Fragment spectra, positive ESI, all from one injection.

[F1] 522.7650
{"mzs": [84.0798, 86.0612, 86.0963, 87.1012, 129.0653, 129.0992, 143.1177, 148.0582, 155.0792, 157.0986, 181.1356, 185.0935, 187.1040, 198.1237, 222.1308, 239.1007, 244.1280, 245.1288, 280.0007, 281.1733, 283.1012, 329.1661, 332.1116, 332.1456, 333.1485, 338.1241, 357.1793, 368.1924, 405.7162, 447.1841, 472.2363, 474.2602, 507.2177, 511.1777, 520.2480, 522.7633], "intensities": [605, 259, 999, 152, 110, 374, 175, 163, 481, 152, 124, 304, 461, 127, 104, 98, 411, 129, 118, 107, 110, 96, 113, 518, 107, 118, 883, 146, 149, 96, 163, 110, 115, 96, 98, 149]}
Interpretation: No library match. No confident formula. Small ions: 86.0963 C5H12N+, 84.0798 C5H10N+. RT = 2.2 min

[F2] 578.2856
{"mzs": [110.0709, 120.0478, 130.0863, 139.0850, 148.0418, 175.1085, 185.0917, 195.0867, 203.1036, 217.1221, 226.1157, 229.1549, 230.1588, 235.1176, 245.1275, 259.0788, 266.1247, 268.1289, 312.1930, 314.1705, 332.1283, 333.1307, 350.1390, 351.1371, 358.1806, 376.1902, 377.1930, 419.7169, 420.2228, 428.2208, 429.2086, 468.2444, 514.2842, 575.2833, 576.2949, 578.2836], "intensities": [84, 704, 83, 76, 407, 117, 210, 75, 111, 88, 91, 998, 177, 92, 266, 76, 109, 76, 148, 511, 354, 86, 999, 158, 102, 698, 154, 119, 94, 148, 85, 79, 137, 290, 204, 362], "ann": ["C5H8N3+", "C4H10NOS+", "C6H12NO2+", "", "C5H10NO2S+", "C7H15N2O3+", "C8H13N2O3+", "", "C8H15N2O4+", "C14H17O2+", "", "C11H21N2O3+", "", "", "C14H17N2O2+", "", "", "C12H18N3O4+", "", "C14H24N3O5+", "", "", "C13H24N3O6S+", "C13H23N2O9+", "", "", "", "", "C19H34NO9+ (loss of C5H10N4S)", "C20H34N3O5S+ (loss of C4H10N2O4)", "", "", "C23H40N5O8+ (loss of CH4OS)", "", "", "C24H44N5O9S+ (precursor)"]}
Interpretation: Likely formula C24H43N5O9S ([M+H]+, ion C24H44N5O9S+). (p = 0.83). RT = 2.2 min.
Candidates for C24H43N5O9S [M+H]+, with the chance of each: CC(C)CC(NC(=O)C1CCCN1C(=O)C(CCS(C)=O)NC(=O)C(NC(=O)C(N)C(C)O)C(C)O)C(=O)O (in silico) 7% | CCC(C)C(NC(=O)C1CCCN1C(=O)C(CCS(C)=O)NC(=O)C(NC(=O)C(N)C(C)O)C(C)O)C(=O)O (in silico) 3% | none of these 90%

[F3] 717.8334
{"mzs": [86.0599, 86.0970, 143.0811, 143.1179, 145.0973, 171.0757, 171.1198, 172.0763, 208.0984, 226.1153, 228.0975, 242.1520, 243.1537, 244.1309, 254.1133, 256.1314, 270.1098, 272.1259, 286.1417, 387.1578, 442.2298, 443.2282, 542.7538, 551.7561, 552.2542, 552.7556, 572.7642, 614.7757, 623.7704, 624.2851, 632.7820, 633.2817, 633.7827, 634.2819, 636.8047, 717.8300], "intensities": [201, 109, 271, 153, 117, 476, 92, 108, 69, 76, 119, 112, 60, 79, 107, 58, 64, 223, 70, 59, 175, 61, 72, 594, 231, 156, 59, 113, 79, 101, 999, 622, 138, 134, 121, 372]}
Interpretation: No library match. No confident formula. Small ions: 86.0970 C5H12N+, 86.0599 C4H8NO+. RT = 2.2 min

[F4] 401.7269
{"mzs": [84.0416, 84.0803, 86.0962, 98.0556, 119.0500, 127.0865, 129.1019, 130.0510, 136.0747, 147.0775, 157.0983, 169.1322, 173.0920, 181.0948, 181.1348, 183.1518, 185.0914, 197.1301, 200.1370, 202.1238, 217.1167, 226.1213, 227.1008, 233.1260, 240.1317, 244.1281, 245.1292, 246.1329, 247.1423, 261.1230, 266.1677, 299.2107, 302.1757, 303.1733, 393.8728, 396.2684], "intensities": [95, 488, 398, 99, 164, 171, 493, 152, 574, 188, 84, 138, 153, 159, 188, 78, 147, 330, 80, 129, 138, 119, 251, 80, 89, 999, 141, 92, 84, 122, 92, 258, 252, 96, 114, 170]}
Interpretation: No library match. No confident formula. Small ions: 86.0962 C5H12N+, 84.0803 C5H10N+. RT = 2.2 min

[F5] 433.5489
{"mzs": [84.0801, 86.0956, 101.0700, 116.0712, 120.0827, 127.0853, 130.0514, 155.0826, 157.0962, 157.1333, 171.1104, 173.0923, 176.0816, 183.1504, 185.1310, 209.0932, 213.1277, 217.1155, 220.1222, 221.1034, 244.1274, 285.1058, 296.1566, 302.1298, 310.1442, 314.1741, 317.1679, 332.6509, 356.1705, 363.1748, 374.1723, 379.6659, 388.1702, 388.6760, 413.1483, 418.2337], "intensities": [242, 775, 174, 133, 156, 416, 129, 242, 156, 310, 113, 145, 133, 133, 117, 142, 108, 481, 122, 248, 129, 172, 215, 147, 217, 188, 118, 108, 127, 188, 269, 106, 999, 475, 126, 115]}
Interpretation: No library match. No confident formula. Small ions: 116.0712 C5H10NO2+, 101.0700 C4H9N2O+, 86.0956 C5H12N+, 84.0801 C5H10N+. RT = 2.2 min

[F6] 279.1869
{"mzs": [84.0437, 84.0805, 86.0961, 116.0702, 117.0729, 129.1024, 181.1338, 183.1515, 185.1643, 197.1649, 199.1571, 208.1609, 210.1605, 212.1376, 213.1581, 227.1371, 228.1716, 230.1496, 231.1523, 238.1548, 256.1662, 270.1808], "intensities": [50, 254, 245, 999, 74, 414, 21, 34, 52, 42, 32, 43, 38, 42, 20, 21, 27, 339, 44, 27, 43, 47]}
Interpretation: Best ion formula, uncertain: C19H23N2+. A better scan would help confirm this. Much of the strong signal is not assigned to this ion. RT = 2.2 min

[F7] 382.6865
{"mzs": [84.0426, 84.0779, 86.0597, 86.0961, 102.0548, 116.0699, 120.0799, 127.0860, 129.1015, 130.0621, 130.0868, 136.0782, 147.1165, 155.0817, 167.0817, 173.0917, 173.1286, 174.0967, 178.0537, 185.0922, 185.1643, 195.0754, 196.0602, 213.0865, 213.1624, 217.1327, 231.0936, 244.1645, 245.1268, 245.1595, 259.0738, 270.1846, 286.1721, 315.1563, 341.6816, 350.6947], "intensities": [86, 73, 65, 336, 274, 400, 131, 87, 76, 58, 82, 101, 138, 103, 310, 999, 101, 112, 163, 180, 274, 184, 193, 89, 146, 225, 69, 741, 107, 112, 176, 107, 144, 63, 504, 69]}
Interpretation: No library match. No confident formula. Small ions: 147.1165 C11H15+, 130.0868 C6H12NO2+, 120.0799 C8H10N+, 116.0699 C5H10NO2+, 102.0548 C4H8NO2+, 86.0961 C5H12N+, 86.0597 C4H8NO+. RT = 2.2 min

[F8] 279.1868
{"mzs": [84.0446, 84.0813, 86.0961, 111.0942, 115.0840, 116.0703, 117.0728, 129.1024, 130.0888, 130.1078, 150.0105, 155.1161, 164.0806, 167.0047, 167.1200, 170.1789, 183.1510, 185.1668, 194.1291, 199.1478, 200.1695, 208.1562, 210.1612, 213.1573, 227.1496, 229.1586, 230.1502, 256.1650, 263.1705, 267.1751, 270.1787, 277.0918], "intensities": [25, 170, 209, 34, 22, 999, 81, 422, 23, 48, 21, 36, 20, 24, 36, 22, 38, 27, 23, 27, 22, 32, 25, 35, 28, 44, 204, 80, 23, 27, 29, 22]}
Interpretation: Best ion formula, uncertain: C19H23N2+. A better scan would help confirm this. Much of the strong signal is not assigned to this ion. RT = 2.3 min

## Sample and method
Organism listed for the study: Homo sapiens
Acquired on: maXis
Material: culture supernatant
Extract: SPE, 100% methanol elution
Medium: brain heart infusion broth
Method: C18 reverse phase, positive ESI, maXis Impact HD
Setting: aerobic
Strain: Actinomyces sp. F0332
Study: HMP cultures full set
Accession: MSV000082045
